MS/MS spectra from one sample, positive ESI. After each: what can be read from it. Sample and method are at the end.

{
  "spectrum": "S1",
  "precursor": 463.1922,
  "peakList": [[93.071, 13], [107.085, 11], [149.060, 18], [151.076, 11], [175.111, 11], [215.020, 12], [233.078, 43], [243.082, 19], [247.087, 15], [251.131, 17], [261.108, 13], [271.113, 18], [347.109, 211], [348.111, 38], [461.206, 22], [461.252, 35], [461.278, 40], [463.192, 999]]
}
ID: C22H32NaO9+; most likely C22H32O9 as [M+Na]+. No structure assigned. (p = 0.83). It comes off at 5.4 min.
Annotated peaks: 93.071 C7H9+ | 107.085 C8H11+ | 149.060 C9H9O2+ | 151.076 C9H11O2+ | 215.020 C8H7O7+ | 261.108 C13H18NaO4+ | 271.113 C11H20NaO6+ | 347.109 C16H20NaO7+ | 463.192 precursor

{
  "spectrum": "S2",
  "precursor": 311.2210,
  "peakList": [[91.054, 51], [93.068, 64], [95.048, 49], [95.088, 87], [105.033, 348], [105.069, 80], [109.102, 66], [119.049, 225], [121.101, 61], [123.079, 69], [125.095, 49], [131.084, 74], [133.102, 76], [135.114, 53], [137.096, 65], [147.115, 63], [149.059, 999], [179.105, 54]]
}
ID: Ion formula C18H31O4+; adduct and structure open. A better scan would help confirm this. (p = 0.96). It comes off at 5.5 min.
Annotated peaks: 91.054 C7H7+ | 93.068 C7H9+ | 95.048 C6H7O+ | 105.033 C7H5O+ | 105.069 C8H9+ | 109.102 C8H13+ | 119.049 C8H7O+ | 121.101 C9H13+ | 123.079 C8H11O+ | 125.095 C8H13O+ | 131.084 C10H11+ | 133.102 C10H13+ | 137.096 C9H13O+ | 147.115 C11H15+ | 149.059 C9H9O2+ | 179.105 C11H15O2+

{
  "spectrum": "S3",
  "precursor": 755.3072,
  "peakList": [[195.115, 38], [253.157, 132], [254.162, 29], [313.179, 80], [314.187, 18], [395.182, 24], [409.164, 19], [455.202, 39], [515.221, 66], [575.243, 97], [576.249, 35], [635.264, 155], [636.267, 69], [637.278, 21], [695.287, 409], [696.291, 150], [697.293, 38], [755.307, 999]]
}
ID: Ion formula probably C34H52NaO17+. (p = 0.67). It comes off at 5.5 min.
Annotated peaks: 455.202 C24H32NaO7+ | 515.221 C26H36NaO9+ | 575.243 C28H40NaO11+ | 695.287 C32H48NaO15+ | 755.307 precursor

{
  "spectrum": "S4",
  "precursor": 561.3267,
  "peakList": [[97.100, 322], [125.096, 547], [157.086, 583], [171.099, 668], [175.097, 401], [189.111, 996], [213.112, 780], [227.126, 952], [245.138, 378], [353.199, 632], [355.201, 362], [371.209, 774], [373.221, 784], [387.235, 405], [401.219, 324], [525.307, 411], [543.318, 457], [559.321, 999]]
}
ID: Ion formula C28H49O11+; adduct and structure open. Class: Glycerolipids. (p = 0.90). It comes off at 5.5 min.
Annotated peaks: 97.100 C7H13+ | 125.096 C8H13O+ | 157.086 C8H13O3+ | 175.097 C8H15O4+ | 189.111 C9H17O4+ | 213.112 C11H17O4+ | 227.126 C12H19O4+ | 245.138 C12H21O5+ | 353.199 C19H29O6+ | 371.209 C19H31O7+ | 373.221 C19H33O7+ | 387.235 C20H35O7+ | 401.219 C20H33O8+ | 525.307 C28H45O9+ | 543.318 C28H47O10+

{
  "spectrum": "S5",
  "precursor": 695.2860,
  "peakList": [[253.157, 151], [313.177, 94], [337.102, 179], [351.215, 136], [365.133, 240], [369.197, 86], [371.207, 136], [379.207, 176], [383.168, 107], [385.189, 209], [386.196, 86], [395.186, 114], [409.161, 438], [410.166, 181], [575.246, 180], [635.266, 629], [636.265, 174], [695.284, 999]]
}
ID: C32H48NaO15+; most likely C32H48O15 as [M+Na]+. No structure assigned. A better scan would help confirm this. (p = 0.71). It comes off at 5.6 min.
Annotated peaks: 385.189 C19H29O8+ | 409.161 C22H26NaO6+ | 635.266 C30H44NaO13+ | 695.284 precursor

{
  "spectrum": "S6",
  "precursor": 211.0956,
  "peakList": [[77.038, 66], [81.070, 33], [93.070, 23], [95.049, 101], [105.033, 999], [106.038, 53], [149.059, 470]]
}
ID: [M+H]+ of C11H14O4, probably 2-(2-Hydroxyethoxy)ethyl benzoate, O=C(OCCOCCO)c1ccccc1. Class: Benzene and substituted derivatives. (p = 0.74). It comes off at 5.6 min.
Possible structures for C11H14O4 [M+H]+ (probability): 2-(2-Hydroxyethoxy)ethyl benzoate, O=C(OCCOCCO)c1ccccc1 (0.74) | none of these (0.26)
Annotated peaks: 77.038 C6H5+ phenyl | 95.049 C6H7O+ | 105.033 C7H5O+ benzoyl | 149.059 C9H9O2+

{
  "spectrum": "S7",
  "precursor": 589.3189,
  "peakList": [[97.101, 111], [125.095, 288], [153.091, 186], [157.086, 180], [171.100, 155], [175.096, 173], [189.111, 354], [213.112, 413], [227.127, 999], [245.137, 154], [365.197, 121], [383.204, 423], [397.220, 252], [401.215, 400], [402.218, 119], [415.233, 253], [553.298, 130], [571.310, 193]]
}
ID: Ion formula probably C29H49O12+. It comes off at 5.6 min.
Annotated peaks: 97.101 C7H13+ | 125.095 C8H13O+ | 153.091 C9H13O2+ | 157.086 C8H13O3+ | 171.100 C9H15O3+ | 175.096 C8H15O4+ | 189.111 C9H17O4+ | 213.112 C11H17O4+ | 227.127 C12H19O4+ | 245.137 C12H21O5+ | 365.197 C20H29O6+ | 383.204 C20H31O7+ | 397.220 C21H33O7+ | 401.215 C20H33O8+ | 415.233 C21H35O8+ | 553.298 C29H45O10+ | 571.310 C29H47O11+

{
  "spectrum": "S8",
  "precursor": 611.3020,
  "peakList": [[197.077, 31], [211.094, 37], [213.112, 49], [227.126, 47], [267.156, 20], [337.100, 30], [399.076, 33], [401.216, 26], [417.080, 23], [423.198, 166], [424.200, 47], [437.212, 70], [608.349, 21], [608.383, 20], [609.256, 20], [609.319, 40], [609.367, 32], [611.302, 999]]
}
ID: Ion formula probably C29H48NaO12+. It comes off at 5.7 min.
Annotated peaks: 197.077 C8H14NaO4+ | 213.112 C11H17O4+ | 611.302 precursor

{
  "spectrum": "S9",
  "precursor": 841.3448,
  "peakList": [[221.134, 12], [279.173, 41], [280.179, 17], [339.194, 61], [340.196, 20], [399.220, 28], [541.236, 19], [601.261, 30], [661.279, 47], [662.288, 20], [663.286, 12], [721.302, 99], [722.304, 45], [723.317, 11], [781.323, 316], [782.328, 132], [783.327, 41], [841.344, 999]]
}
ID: Precursor loses C2H4O2 to 781.323, C6H12O6 to 661.279. It comes off at 5.7 min.

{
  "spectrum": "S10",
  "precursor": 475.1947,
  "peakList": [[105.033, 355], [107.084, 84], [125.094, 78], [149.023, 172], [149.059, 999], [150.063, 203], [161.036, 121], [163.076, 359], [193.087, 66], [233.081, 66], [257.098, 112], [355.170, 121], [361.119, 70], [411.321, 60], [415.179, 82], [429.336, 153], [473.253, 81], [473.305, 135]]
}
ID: C25H31O9+; most likely C25H30O9 as [M+H]+. No structure assigned. Class: Benzene and substituted derivatives. Another ion of the same compound would help confirm this. (p = 0.86). It comes off at 5.7 min.
Annotated peaks: 105.033 C7H5O+ | 107.084 C8H11+ | 125.094 C8H13O+ | 149.023 C8H5O3+ | 149.059 C9H9O2+ | 163.076 C10H11O2+ | 193.087 C11H13O3+ | 233.081 C13H13O4+ | 257.098 C19H13O+ | 355.170 C18H27O7+

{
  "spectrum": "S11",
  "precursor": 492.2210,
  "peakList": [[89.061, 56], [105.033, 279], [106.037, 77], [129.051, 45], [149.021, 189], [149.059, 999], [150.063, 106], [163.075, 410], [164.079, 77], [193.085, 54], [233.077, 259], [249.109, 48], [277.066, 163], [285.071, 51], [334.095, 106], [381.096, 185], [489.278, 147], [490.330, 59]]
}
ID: C25H34NO9+; most likely C25H30O9 as [M+NH4]+. No structure assigned. Class: Benzene and substituted derivatives. Another ion of the same compound would help confirm this. (p = 0.85). It comes off at 5.7 min.
Annotated peaks: 89.061 C4H9O2+ | 105.033 C7H5O+ | 149.021 C8H5O3+ | 149.059 C9H9O2+ | 163.075 C10H11O2+ | 193.085 C11H13O3+ | 249.109 C14H17O4+ | 334.095 C16H16NO7+

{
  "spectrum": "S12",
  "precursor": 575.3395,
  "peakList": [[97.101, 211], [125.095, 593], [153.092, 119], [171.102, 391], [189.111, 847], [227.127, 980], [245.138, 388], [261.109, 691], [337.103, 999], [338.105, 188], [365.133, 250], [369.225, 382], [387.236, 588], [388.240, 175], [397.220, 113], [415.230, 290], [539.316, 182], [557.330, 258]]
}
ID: Ion formula probably C29H51O11+. (p = 0.72). It comes off at 5.7 min.
Annotated peaks: 97.101 C7H13+ | 125.095 C8H13O+ | 153.092 C9H13O2+ | 171.102 C9H15O3+ | 189.111 C9H17O4+ | 227.127 C12H19O4+ | 245.138 C12H21O5+ | 261.109 C15H17O4+ | 369.225 C20H33O6+ | 387.236 C20H35O7+ | 397.220 C21H33O7+ | 415.230 C21H35O8+ | 539.316 C29H47O9+ | 557.330 C29H49O10+

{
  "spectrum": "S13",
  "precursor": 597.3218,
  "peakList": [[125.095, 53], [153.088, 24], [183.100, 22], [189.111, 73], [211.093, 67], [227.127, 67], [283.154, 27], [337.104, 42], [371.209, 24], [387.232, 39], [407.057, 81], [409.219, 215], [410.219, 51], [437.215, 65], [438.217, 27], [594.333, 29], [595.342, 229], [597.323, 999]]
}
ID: Ion formula probably C29H50NaO11+. Another ion of the same compound would help confirm this. (p = 0.70). It comes off at 5.7 min.
Annotated peaks: 125.095 C8H13O+ | 153.088 C7H14NaO2+ | 189.111 C9H17O4+ | 211.093 C9H16NaO4+ | 371.209 C19H31O7+ | 437.215 C21H34NaO8+ | 597.323 precursor

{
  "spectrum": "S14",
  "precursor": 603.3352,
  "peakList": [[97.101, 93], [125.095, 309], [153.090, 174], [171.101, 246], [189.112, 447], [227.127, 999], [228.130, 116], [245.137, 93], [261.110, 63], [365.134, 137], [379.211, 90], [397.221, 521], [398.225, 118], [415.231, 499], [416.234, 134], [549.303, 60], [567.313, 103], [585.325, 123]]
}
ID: Ion formula probably C30H51O12+. It comes off at 5.8 min.
Annotated peaks: 97.101 C7H13+ | 125.095 C8H13O+ | 153.090 C9H13O2+ | 171.101 C9H15O3+ | 189.112 C9H17O4+ | 227.127 C12H19O4+ | 245.137 C12H21O5+ | 261.110 C15H17O4+ | 379.211 C21H31O6+ | 397.221 C21H33O7+ | 415.231 C21H35O8+ | 549.303 C30H45O9+ | 567.313 C30H47O10+ | 585.325 C30H49O11+

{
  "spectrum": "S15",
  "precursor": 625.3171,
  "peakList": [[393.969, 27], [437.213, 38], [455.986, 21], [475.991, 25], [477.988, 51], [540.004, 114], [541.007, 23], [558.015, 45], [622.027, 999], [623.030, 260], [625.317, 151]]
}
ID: Ion formula probably C30H50NaO12+. A better scan would help confirm this. Some main peaks are unassigned, so the spectrum may be mixed. It comes off at 5.8 min.

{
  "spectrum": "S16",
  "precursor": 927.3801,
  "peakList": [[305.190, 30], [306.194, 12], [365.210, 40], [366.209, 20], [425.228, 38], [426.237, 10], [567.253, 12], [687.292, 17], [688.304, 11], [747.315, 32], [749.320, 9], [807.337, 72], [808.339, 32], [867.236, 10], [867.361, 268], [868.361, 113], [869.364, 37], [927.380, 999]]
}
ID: Precursor loses C2H4O2 to 867.361, C6H12O6 to 747.315. It comes off at 5.9 min.

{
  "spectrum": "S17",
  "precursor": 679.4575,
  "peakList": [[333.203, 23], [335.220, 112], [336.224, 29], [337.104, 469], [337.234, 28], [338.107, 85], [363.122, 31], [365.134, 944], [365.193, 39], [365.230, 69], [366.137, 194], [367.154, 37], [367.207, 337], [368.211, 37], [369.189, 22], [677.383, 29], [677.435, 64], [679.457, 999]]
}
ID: Ranked ion formulas (unconfirmed): C42H63O7+, score 0.17. It comes off at 6.0 min.

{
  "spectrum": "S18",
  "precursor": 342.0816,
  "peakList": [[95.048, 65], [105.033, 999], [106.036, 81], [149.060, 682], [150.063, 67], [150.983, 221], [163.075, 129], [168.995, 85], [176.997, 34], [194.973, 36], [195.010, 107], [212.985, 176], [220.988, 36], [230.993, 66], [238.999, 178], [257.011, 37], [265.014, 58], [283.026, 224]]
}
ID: Likely calcium adduct ion: CaC17H19N2OCl+. (p = 0.55). It comes off at 6.0 min.

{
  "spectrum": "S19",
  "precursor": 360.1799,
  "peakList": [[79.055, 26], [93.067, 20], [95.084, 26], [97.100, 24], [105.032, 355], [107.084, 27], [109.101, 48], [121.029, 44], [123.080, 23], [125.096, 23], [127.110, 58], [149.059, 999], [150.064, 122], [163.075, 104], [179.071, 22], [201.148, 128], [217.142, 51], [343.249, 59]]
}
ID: Ion formula C20H26NO5+; adduct and structure open. A better scan would help confirm this. (p = 0.95). It comes off at 6.0 min.
Annotated peaks: 105.032 C7H5O+ | 109.101 C8H13+ | 121.029 C7H5O2+ | 127.110 C8H15O+ | 149.059 C9H9O2+ | 163.075 C10H11O2+ | 201.148 C11H21O3+ | 217.142 C11H21O4+

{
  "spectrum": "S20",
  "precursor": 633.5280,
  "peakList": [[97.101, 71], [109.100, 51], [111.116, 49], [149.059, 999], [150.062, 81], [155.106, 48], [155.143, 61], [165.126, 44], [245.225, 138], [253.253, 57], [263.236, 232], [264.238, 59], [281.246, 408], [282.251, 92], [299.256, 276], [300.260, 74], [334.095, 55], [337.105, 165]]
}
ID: Ion formula probably C36H73O8+. A better scan would help confirm this. (p = 0.84). It comes off at 6.1 min.
Possible structures for C18H36O4 [2M+H]+ (probability): 9,10-Dihydroxystearic acid, CCCCCCCCC(O)C(O)CCCCCCCC(=O)O (0.30) | 1-[(2S,5R)-5-ethyloxolan-2-yl]dodecane-1,4,5-triol, CCCCCCCC(O)C(O)CCC(O)C1CCC(CC)O1 (0.03) | none of these (0.67)
Annotated peaks: 97.101 C7H13+ | 109.100 C8H13+ | 111.116 C8H15+ | 149.059 C9H9O2+ | 155.106 C9H15O2+ | 155.143 C10H19O+ | 165.126 C11H17O+ | 245.225 C18H29+ | 253.253 C17H33O+ | 263.236 C18H31O+ | 281.246 C18H33O2+ | 299.256 C18H35O3+

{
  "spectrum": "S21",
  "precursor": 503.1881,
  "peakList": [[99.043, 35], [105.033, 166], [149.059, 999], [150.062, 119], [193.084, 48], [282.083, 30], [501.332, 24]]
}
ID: C26H31O10+; most likely C26H30O10 as [M+H]+. No structure assigned. A better scan would help confirm this. (p = 0.91). It comes off at 6.2 min.
Possible structures for C26H30O10 [M+H]+ (probability): O=C(CCC(=O)OCCOCCOC(=O)c1ccccc1)OCCOCCOC(=O)c1ccccc1 (in silico) (0.20) | none of these (0.80)
Annotated peaks: 105.033 C7H5O+ | 149.059 C9H9O2+ | 193.084 C11H13O3+

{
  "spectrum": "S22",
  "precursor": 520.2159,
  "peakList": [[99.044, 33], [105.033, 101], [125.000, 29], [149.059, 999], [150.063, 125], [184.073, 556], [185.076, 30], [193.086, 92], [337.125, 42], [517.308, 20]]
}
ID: Ranked ion formulas (unconfirmed): C24H35NNaO10+, score 0.13. It comes off at 6.2 min.

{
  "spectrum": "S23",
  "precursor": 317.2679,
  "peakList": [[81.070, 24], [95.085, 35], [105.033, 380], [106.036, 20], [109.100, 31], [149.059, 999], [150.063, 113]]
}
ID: C18H37O4+; most likely C18H36O4 as [M+H]+. No structure assigned. It comes off at 6.3 min.

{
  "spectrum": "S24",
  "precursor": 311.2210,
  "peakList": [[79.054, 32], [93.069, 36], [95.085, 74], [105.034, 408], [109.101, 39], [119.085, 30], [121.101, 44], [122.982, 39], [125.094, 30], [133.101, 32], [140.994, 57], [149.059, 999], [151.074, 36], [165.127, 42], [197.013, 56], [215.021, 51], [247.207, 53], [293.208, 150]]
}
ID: C18H31O4+; most likely C18H30O4 as [M+H]+. No structure assigned. (p = 0.88). It comes off at 6.3 min.
Annotated peaks: 95.085 C7H11+ | 105.034 C7H5O+ | 121.101 C9H13+ | 149.059 C9H9O2+ | 165.127 C11H17O+ | 247.207 C17H27O+ | 293.208 C18H29O3+

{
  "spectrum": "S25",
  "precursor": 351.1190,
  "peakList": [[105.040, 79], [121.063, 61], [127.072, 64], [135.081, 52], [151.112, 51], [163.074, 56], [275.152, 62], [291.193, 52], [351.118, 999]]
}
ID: Ion formula probably C21H19O5+. A better scan would help confirm this. It comes off at 6.4 min.

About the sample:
Organism or sample type: Homo sapiens
Instrument: maXis
Preparation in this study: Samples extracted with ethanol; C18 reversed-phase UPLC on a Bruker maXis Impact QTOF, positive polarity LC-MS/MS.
Material: oral cavity swab
Clinical group: healthy late preterm infant
Method: C18 RP-UPLC maXis Impact positive mode
